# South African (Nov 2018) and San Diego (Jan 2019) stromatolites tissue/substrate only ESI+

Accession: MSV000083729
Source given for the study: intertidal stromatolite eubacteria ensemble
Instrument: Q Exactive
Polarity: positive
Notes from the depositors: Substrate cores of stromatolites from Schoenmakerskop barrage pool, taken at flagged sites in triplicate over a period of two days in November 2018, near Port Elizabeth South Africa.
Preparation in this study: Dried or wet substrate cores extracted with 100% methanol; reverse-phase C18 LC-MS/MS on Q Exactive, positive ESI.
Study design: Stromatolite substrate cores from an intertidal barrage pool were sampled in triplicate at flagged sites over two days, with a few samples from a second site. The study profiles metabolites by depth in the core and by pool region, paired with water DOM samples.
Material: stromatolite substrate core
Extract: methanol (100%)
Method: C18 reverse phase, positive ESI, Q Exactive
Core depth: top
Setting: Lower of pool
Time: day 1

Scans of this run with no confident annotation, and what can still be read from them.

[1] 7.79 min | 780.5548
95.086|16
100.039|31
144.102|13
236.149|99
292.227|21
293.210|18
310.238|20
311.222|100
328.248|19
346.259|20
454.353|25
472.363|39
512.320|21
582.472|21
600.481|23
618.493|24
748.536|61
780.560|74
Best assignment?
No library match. No confident formula. Low-mass fragments fit 100.039 C4H6NO2+, 95.086 C7H11+.

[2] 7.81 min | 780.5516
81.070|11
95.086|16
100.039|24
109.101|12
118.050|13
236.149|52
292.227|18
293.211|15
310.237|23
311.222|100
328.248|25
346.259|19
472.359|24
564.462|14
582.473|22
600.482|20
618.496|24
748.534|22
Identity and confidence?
Tentatively the lipid PC 36:5 (C44H78NO8P, [M+H]+). This scan alone may not settle the call. Estimated probability 0.52.
Annotated peaks: m/z 81.070 C6H9+ | m/z 95.086 C7H11+ | m/z 100.039 C4H6NO2+ | m/z 109.101 C8H13+ | m/z 118.050 C4H8NO3+ | m/z 236.149 C10H22NO5+ | m/z 292.227 C18H30NO2+ | m/z 293.211 C18H29O3+ | m/z 310.237 C18H32NO3+ | m/z 311.222 C18H31O4+ | m/z 328.248 C18H34NO4+ | m/z 346.259 C18H36NO5+ | m/z 564.462 C34H62NO5+

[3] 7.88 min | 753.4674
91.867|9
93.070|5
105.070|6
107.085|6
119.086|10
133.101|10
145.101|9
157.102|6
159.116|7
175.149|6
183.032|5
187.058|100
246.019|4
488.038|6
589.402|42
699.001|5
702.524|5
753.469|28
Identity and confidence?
Tentative composition C46H66NaO7+. Estimated probability 0.72.
Chance of each structure for C46H66O7 [M+Na]+: Myxoxanthophyll, CC(C=CC=C(C)C=CC=C(C)C=CC(OC1OC(C)C(O)C(O)C1O)C(C)(C)O)=CC=CC=C(C)C=CC=C(C)C=CC1=C(C)CC(O)CC1(C)C 15% | other 85%
Annotated peaks: m/z 93.070 C7H9+ | m/z 105.070 C8H9+ | m/z 107.085 C8H11+ | m/z 119.086 C9H11+ | m/z 133.101 C10H13+ | m/z 145.101 C11H13+ | m/z 157.102 C12H13+ | m/z 159.116 C12H15+ | m/z 175.149 C13H19+ | m/z 187.058 C6H12NaO5+ | m/z 589.402 C40H54NaO2+ | m/z 753.469 C46H66NaO7+ (precursor)

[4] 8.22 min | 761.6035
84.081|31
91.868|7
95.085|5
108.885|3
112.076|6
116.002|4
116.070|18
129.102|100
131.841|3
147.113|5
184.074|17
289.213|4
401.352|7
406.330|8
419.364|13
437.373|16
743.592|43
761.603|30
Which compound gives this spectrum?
Tentative composition C45H81N2O7+. Estimated probability 0.51.
Annotated peaks: m/z 84.081 C5H10N+ | m/z 95.085 C7H11+ | m/z 112.076 C6H10NO+ | m/z 116.070 C5H10NO2+ | m/z 129.102 C6H13N2O+ | m/z 147.113 C6H15N2O2+ | m/z 184.074 C9H12O4+• | m/z 289.213 C14H29N2O4+ | m/z 401.352 C26H45N2O+ | m/z 406.330 C25H44NO3+ | m/z 419.364 C26H47N2O2+ | m/z 437.373 C26H49N2O3+ | m/z 743.592 C45H79N2O6+ loss of H2O | m/z 761.603 C45H81N2O7+ (precursor)

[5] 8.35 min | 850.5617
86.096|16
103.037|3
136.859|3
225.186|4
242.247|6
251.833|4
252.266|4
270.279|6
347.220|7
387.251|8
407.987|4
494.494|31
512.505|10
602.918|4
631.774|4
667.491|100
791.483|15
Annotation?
Tentative composition C45H82NNaO10P+.
Annotated peaks: m/z 86.096 C5H12N+ | m/z 242.247 C15H32NO+ | m/z 270.279 C17H36NO+ | m/z 494.494 C32H64NO2+ | m/z 512.505 C32H66NO3+ | m/z 791.483 C42H73NaO10P+ loss of C3H9N

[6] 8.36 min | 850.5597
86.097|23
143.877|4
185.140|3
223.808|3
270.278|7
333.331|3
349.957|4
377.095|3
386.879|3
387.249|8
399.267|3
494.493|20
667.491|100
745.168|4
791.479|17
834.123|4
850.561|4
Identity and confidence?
Tentative composition C45H82NNaO10P+.
Annotated peaks: m/z 86.097 C5H12N+ | m/z 270.278 C17H36NO+ | m/z 494.493 C32H64NO2+ | m/z 791.479 C42H73NaO10P+ loss of C3H9N | m/z 850.561 C45H82NNaO10P+ (precursor)

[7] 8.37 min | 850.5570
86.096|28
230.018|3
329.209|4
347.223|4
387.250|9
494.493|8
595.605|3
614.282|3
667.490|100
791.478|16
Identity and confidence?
Tentative composition C45H82NNaO10P+.
Annotated peaks: m/z 86.096 C5H12N+ | m/z 494.493 C32H64NO2+

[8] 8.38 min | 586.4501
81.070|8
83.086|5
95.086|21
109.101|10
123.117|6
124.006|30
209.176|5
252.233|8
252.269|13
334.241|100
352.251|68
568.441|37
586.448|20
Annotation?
Ion C33H64NO5S+, likely [M+H]+ of C33H63NO5S; structure open. Likely class: Fatty Acyls. Estimated probability 0.74.
Chance of each structure for C33H63NO5S [M+H]+: CCCC=CCC=CCCCCCCCC(=O)NC(CS(=O)(=O)O)C(O)CCCCCCCCCCCCCC 30% | other 70%
Annotated peaks: m/z 81.070 C6H9+ | m/z 83.086 C6H11+ | m/z 95.086 C7H11+ | m/z 109.101 C8H13+ | m/z 123.117 C9H15+ | m/z 124.006 C2H6NO3S+ | m/z 252.233 C16H30NO+ | m/z 252.269 C17H34N+ | m/z 334.241 C17H36NO3S+ | m/z 352.251 C17H38NO4S+ | m/z 568.441 C33H62NO4S+ loss of H2O | m/z 586.448 C33H64NO5S+ (precursor)

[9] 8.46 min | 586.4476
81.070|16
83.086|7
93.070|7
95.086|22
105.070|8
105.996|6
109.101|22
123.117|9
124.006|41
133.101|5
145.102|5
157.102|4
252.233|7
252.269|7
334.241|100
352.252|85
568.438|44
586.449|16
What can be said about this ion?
Ion C33H64NO5S+, likely [M+H]+ of C33H63NO5S; structure open. Likely class: Fatty Acyls. Estimated probability 0.74.
Chance of each structure for C33H63NO5S [M+H]+: CCCC=CCC=CCCCCCCCC(=O)NC(CS(=O)(=O)O)C(O)CCCCCCCCCCCCCC 30% | other 70%
Annotated peaks: m/z 81.070 C6H9+ | m/z 83.086 C6H11+ | m/z 93.070 C7H9+ | m/z 95.086 C7H11+ | m/z 105.070 C8H9+ | m/z 105.996 C2H4NO2S+ | m/z 109.101 C8H13+ | m/z 123.117 C9H15+ | m/z 124.006 C2H6NO3S+ | m/z 133.101 C10H13+ | m/z 145.102 C11H13+ | m/z 252.233 C16H30NO+ | m/z 252.269 C17H34N+ | m/z 334.241 C17H36NO3S+ | m/z 352.252 C17H38NO4S+ | m/z 568.438 C33H62NO4S+ loss of H2O | m/z 586.449 C33H64NO5S+ (precursor)

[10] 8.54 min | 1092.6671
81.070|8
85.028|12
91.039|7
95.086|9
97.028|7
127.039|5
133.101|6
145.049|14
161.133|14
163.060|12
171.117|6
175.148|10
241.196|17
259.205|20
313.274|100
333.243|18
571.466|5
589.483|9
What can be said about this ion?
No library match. No confident formula. Low-mass fragments fit 171.117 C13H15+, 161.133 C12H17+, 133.101 C10H13+, 127.039 C6H7O3+, 95.086 C7H11+, 91.039 C3H7O3+, 85.028 C4H5O2+, 81.070 C6H9+.

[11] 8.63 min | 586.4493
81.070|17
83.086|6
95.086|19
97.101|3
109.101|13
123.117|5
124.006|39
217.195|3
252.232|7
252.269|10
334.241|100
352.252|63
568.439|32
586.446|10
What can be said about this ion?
Ion C33H64NO5S+, likely [M+H]+ of C33H63NO5S; structure open. Estimated probability 0.74.
Chance of each structure for C33H63NO5S [M+H]+: CCCC=CCC=CCCCCCCCC(=O)NC(CS(=O)(=O)O)C(O)CCCCCCCCCCCCCC 30% | other 70%
Annotated peaks: m/z 81.070 C6H9+ | m/z 83.086 C6H11+ | m/z 95.086 C7H11+ | m/z 109.101 C8H13+ | m/z 123.117 C9H15+ | m/z 124.006 C2H6NO3S+ | m/z 252.232 C16H30NO+ | m/z 252.269 C17H34N+ | m/z 334.241 C17H36NO3S+ | m/z 352.252 C17H38NO4S+ | m/z 568.439 C33H62NO4S+ loss of H2O | m/z 586.446 C33H64NO5S+ (precursor)

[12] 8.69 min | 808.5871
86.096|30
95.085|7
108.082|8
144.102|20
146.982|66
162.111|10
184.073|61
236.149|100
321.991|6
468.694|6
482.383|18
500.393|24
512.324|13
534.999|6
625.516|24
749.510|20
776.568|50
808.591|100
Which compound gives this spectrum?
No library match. No confident formula. Neutral losses: C3H9N to 749.510. Low-mass fragments fit 144.102 C7H14NO2+, 95.085 C7H11+, 86.096 C5H12N+.

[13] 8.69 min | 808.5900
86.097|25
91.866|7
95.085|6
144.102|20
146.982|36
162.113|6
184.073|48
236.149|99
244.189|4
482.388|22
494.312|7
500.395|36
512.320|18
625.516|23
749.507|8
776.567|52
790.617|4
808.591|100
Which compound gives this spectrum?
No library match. No confident formula. Neutral losses: CH4O to 776.567. Low-mass fragments fit 162.113 C7H16NO3+, 95.085 C7H11+, 86.097 C5H12N+.

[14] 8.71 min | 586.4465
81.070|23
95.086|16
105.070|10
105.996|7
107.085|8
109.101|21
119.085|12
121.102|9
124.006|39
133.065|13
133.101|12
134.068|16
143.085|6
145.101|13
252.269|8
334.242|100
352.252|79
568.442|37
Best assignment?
Ion C33H64NO5S+, likely [M+H]+ of C33H63NO5S; structure open. Estimated probability 0.72.
Chance of each structure for C33H63NO5S [M+H]+: CCCC=CCC=CCCCCCCCC(=O)NC(CS(=O)(=O)O)C(O)CCCCCCCCCCCCCC 30% | other 70%
Annotated peaks: m/z 81.070 C6H9+ | m/z 95.086 C7H11+ | m/z 105.070 C8H9+ | m/z 105.996 C2H4NO2S+ | m/z 107.085 C8H11+ | m/z 109.101 C8H13+ | m/z 119.085 C9H11+ | m/z 121.102 C9H13+ | m/z 124.006 C2H6NO3S+ | m/z 133.065 C9H9O+ | m/z 133.101 C10H13+ | m/z 143.085 C11H11+ | m/z 145.101 C11H13+ | m/z 252.269 C17H34N+ | m/z 334.242 C17H36NO3S+ | m/z 352.252 C17H38NO4S+ | m/z 568.442 C33H62NO4S+ loss of H2O

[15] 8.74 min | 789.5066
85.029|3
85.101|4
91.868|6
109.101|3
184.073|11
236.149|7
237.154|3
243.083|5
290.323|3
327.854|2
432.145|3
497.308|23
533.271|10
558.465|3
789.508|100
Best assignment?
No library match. No confident formula. Low-mass fragments fit 109.101 C8H13+, 85.101 C6H13+, 85.029 C4H5O2+.

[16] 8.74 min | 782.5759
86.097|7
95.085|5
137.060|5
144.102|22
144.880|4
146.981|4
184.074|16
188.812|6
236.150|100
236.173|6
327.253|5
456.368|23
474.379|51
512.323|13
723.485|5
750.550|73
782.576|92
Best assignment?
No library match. No confident formula. Neutral losses: CH4O to 750.550. Low-mass fragments fit 144.102 C7H14NO2+, 95.085 C7H11+, 86.097 C5H12N+.

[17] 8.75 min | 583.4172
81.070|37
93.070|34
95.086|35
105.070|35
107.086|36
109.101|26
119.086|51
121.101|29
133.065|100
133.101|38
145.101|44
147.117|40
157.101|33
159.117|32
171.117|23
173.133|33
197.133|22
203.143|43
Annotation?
[M+H]+ of C40H54O3; a weak lead is 4',4'-dihydroxyechinenone, CC(C=CC=C(C)C=CC1=C(C)C(=O)CCC1(C)C)=CC=CC=C(C)C=CC=C(C)C=CC1=C(C)C(O)(O)CCC1(C)C or something close to it. Estimated probability 0.51.
Chance of each structure for C40H54O3 [M+H]+: 4',4'-dihydroxyechinenone, CC(C=CC=C(C)C=CC1=C(C)C(=O)CCC1(C)C)=CC=CC=C(C)C=CC=C(C)C=CC1=C(C)C(O)(O)CCC1(C)C 11% | CC(C=CC=C(C)C=CC=C(C)C=CC(O)C(C)(C)O)=CC=CC=C(C)C=CC=C(C)C=CC1=C(C)C(=O)CCC1(C)C 3% | other 86%
Annotated peaks: m/z 81.070 C6H9+ | m/z 93.070 C7H9+ | m/z 95.086 C7H11+ | m/z 105.070 C8H9+ | m/z 107.086 C8H11+ | m/z 109.101 C8H13+ | m/z 119.086 C9H11+ | m/z 121.101 C9H13+ | m/z 133.065 C9H9O+ | m/z 133.101 C10H13+ | m/z 145.101 C11H13+ | m/z 147.117 C11H15+ | m/z 157.101 C12H13+ | m/z 159.117 C12H15+ | m/z 171.117 C13H15+ | m/z 173.133 C13H17+ | m/z 197.133 C15H17+ | m/z 203.143 C14H19O+

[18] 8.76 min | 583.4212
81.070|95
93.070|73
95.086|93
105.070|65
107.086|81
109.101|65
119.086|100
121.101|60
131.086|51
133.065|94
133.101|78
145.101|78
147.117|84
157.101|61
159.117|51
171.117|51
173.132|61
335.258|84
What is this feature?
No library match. Formula candidates: C33H59O8+ (100% of fragment height). If right, neutral C33H58O8, [M+H]+. If C33H59O8+: assigned ions: 335.258 C21H35O3+, 173.132 C13H17+, 171.117 C13H15+, 159.117 C12H15+, 157.101 C12H13+, 147.117 C11H15+, 145.101 C11H13+, 133.101 C10H13+, 133.065 C9H9O+, 131.086 C10H11+, 121.101 C9H13+, 119.086 C9H11+, 109.101 C8H13+, 107.086 C8H11+, 105.070 C8H9+, 95.086 C7H11+, 93.070 C7H9+, 81.070 C6H9+.

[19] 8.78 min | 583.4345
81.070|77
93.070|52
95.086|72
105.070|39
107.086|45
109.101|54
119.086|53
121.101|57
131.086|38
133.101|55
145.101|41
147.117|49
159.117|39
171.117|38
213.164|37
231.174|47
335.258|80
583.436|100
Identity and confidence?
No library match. Formula candidates: C37H59O5+ (100% of fragment height). If C37H59O5+: fragment formulas: 335.258 C21H35O3+, 231.174 C16H23O+, 213.164 C16H21+, 171.117 C13H15+, 159.117 C12H15+, 147.117 C11H15+, 145.101 C11H13+, 133.101 C10H13+, 131.086 C10H11+, 121.101 C9H13+, 119.086 C9H11+, 109.101 C8H13+, 107.086 C8H11+, 105.070 C8H9+, 95.086 C7H11+, 93.070 C7H9+, 81.070 C6H9+.

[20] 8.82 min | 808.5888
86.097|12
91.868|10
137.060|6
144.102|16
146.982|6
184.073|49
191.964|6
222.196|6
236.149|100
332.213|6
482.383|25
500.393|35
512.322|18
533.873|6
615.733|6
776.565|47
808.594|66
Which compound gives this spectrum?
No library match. No confident formula. Neutral losses: CH4O to 776.565. Low-mass fragments fit 144.102 C7H14NO2+, 137.060 C8H9O2+, 86.097 C5H12N+.

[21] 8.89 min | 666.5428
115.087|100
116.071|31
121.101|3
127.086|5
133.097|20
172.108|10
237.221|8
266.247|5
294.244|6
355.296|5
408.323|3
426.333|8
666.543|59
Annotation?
Tentative composition C38H72N3O6+. Estimated probability 0.61.
Annotated peaks: m/z 115.087 C5H11N2O+ | m/z 116.071 C5H10NO2+ | m/z 127.086 C6H11N2O+ | m/z 133.097 C5H13N2O2+ | m/z 172.108 C7H14N3O2+ | m/z 237.221 C16H29O+ | m/z 266.247 C17H32NO+ | m/z 294.244 C18H32NO2+ | m/z 355.296 C20H39N2O3+ | m/z 426.333 C23H44N3O4+ | m/z 666.543 C38H72N3O6+ (precursor)

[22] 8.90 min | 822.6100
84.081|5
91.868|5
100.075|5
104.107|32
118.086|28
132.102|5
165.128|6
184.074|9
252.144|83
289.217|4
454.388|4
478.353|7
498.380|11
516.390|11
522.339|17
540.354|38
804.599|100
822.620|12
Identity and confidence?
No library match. No confident formula. Neutral losses: H2O to 804.599. Low-mass fragments fit 165.128 C11H17O+, 118.086 C5H12NO2+, 104.107 C5H14NO+, 84.081 C5H10N+.

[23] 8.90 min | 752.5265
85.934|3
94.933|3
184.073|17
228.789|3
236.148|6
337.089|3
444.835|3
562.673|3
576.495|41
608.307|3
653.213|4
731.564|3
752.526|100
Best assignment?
Tentative composition C42H75NO8P+. This scan alone may not settle the call.

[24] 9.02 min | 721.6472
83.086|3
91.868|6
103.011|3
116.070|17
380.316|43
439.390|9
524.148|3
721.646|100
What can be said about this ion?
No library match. Formula candidates: C44H85N2O5+ (72% of fragment height). Low-mass fragments fit 116.070 C5H10NO2+, 83.086 C6H11+.

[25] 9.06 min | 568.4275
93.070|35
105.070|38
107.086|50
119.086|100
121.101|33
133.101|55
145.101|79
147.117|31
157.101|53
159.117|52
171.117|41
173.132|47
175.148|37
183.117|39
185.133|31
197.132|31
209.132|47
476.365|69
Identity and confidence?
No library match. Formula candidates: C36H59NO2P+ (100% of fragment height). Low-mass fragments fit 173.132 C13H17+, 171.117 C13H15+, 159.117 C12H15+, 157.101 C12H13+, 147.117 C11H15+, 145.101 C11H13+, 133.101 C10H13+, 121.101 C9H13+, 119.086 C9H11+, 107.086 C8H11+, 105.070 C8H9+, 93.070 C7H9+.
